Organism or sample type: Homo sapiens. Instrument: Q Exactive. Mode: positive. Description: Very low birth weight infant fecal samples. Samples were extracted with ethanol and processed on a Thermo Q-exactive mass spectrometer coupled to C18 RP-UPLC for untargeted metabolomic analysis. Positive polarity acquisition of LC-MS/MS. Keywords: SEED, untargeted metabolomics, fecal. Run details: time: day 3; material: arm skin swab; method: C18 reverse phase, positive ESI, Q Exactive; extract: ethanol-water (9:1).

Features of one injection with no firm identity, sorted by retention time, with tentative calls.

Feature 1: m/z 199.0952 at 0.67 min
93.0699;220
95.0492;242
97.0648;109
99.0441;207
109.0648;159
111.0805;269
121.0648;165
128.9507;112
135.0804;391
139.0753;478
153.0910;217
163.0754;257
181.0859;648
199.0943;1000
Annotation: Formula candidates: C10H15O4+ 0.88. Top candidate: [M+H]+ of C10H14O4. Precursor loses H2O to 181.0859, 2 H2O to 163.0754, C2H4O2 to 139.0753, CH2O2 + H2O to 135.0804. Fragments with one fitting formula: 93.0699 C7H9+.

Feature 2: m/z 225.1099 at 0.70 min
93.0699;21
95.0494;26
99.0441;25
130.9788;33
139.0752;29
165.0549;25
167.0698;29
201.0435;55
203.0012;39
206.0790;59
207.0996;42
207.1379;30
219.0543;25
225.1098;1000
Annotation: Fragment formulas: 207.0996 C10H16NaO3+, 139.0752 C8H11O2+, 99.0441 C5H7O2+, 95.0494 C6H7O+. Likely formula C10H18O4 ([M+Na]+, ion C10H18NaO4+).

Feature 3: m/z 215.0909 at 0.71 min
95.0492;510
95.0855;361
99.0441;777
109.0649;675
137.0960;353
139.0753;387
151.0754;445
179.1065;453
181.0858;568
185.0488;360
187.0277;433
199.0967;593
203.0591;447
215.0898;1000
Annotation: Likely formula C10H14O5 ([M+H]+, ion C10H15O5+). This scan alone may not settle the call.

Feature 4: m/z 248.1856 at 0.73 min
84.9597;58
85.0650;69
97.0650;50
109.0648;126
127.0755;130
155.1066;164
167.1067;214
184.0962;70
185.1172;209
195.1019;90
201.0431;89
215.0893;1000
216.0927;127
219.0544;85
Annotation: Fragments: 185.1172 C10H17O3+, 167.1067 C10H15O2+. Ion formula probably C12H26NO4+.

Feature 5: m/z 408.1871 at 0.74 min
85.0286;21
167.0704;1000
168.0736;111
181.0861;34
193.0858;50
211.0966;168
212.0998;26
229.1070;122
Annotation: Fragments: 229.1070 C11H17O5+, 211.0966 C11H15O4+, 193.0858 C11H13O3+, 167.0704 C9H11O3+. [M+NH4]+ of C17H26O10; a weak lead is COc1cc(CC(O)CO)cc(OC)c1OC1OC(CO)C(O)C(O)C1O or something close to it.
Chance of each structure for C17H26O10 [M+NH4]+: COc1cc(CC(O)CO)cc(OC)c1OC1OC(CO)C(O)C(O)C1O (0.53); Todatriol glucoside, COc1cc(CC(O)COC2OC(CO)C(O)C(O)C2O)cc(O)c1OC (0.10); COc1cc(CC(O)COC2OC(CO)C(O)C(O)C2O)cc(OC)c1O (0.06); something else (0.31)

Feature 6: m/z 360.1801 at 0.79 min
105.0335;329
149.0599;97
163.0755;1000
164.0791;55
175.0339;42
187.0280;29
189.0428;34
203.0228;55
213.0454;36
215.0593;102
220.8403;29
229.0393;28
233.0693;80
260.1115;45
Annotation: Fragments: 163.0755 C10H11O2+, 149.0599 C9H9O2+, 105.0335 C7H5O+. Tentatively Di(propylene glycol) dibenzoate, CC(COCC(C)OC(=O)c1ccccc1)OC(=O)c1ccccc1 (C20H22O5, [M+NH4]+).
Chance of each structure for C20H22O5 [M+NH4]+: Di(propylene glycol) dibenzoate, CC(COCC(C)OC(=O)c1ccccc1)OC(=O)c1ccccc1 (0.60); 2-(2-benzoyloxypropoxy)propyl benzoate, CC(COC(=O)c1ccccc1)OCC(C)OC(=O)c1ccccc1 (0.14); 2-(1-benzoyloxypropan-2-yloxy)propyl benzoate, CC(COC(=O)c1ccccc1)OC(C)COC(=O)c1ccccc1 (0.06); 3-(3-benzoyloxypropoxy)propyl benzoate, O=C(OCCCOCCCOC(=O)c1ccccc1)c1ccccc1 (0.04); something else (0.16)

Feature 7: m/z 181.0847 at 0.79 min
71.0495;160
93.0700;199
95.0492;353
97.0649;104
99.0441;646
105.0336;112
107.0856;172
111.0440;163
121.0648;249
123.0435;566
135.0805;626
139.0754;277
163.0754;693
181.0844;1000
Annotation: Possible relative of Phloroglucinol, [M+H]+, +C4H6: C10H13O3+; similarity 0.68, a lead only. Formula candidates: C10H13O3+ 0.90. Top candidate: [M+H]+ of C10H12O3. Assuming C10H13O3+: fragments: 163.0754 C10H11O2+, 135.0805 C9H11O+, 99.0441 C5H7O2+. Precursor loses CH2O2 to 135.0805, C2H4O2 to 121.0648.

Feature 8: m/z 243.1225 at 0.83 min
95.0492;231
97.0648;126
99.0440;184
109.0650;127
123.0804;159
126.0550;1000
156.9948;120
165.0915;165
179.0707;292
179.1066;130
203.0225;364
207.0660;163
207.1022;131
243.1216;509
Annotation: Ion formula probably C12H19O5+. This scan alone may not settle the call.

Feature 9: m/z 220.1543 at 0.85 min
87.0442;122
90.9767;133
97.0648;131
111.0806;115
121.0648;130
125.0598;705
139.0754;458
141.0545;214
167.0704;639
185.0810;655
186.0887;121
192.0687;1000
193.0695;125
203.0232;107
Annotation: Ion formula C10H22NO4+; adduct and structure open. This scan alone may not settle the call. Much of the strong signal is not assigned to this ion.

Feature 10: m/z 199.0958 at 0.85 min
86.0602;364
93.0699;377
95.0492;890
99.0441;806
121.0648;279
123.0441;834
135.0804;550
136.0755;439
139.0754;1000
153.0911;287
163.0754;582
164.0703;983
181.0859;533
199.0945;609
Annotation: Precursor loses H2O to 181.0859, 2 H2O to 163.0754, C2H4O2 to 139.0754, CH2O2 + H2O to 135.0804. Fragments with one fitting formula: 93.0699 C7H9+.

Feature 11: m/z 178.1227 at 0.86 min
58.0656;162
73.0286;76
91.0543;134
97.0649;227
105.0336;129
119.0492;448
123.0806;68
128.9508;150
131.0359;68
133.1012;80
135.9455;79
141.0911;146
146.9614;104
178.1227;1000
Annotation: Fragment formulas: 119.0492 C8H7O+, 97.0649 C6H9O+, 58.0656 C3H8N+. Tentatively trimethyl(phenacyl)azanium, C[N+](C)(C)CC(=O)c1ccccc1 (C11H16NO, [M]+).
Chance of each structure for C11H16NO [M]+: trimethyl(phenacyl)azanium, C[N+](C)(C)CC(=O)c1ccccc1 (0.62); something else (0.38)

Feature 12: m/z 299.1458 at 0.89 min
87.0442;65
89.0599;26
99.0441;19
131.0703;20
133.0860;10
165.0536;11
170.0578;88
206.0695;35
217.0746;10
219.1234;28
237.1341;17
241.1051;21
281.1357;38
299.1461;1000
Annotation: Ion formula probably C13H24NaO6+. This scan alone may not settle the call.

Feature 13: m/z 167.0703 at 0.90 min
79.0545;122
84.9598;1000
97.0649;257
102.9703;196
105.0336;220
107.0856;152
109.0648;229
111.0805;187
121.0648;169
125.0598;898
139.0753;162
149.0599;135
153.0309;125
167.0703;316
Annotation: Assigned ions: 125.0598 C7H9O2+, 121.0648 C8H9O+, 111.0805 C7H11O+, 109.0648 C7H9O+, 105.0336 C7H5O+, 97.0649 C6H9O+. Ion formula C9H11O3+; adduct and structure open.

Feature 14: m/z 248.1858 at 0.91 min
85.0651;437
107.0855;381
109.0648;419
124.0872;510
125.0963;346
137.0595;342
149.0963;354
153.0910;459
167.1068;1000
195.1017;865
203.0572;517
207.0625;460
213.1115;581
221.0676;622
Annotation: Ion formula probably C12H26NO4+. This scan alone may not settle the call.

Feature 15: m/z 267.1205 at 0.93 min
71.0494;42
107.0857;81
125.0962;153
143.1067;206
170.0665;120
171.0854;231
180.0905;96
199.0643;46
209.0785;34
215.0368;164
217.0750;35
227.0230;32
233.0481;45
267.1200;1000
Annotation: Assigned ions: 209.0785 C9H14NaO4+, 143.1067 C8H15O2+, 107.0857 C8H11+, 71.0494 C4H7O+. Likely formula C12H20O5 ([M+Na]+, ion C12H20NaO5+).
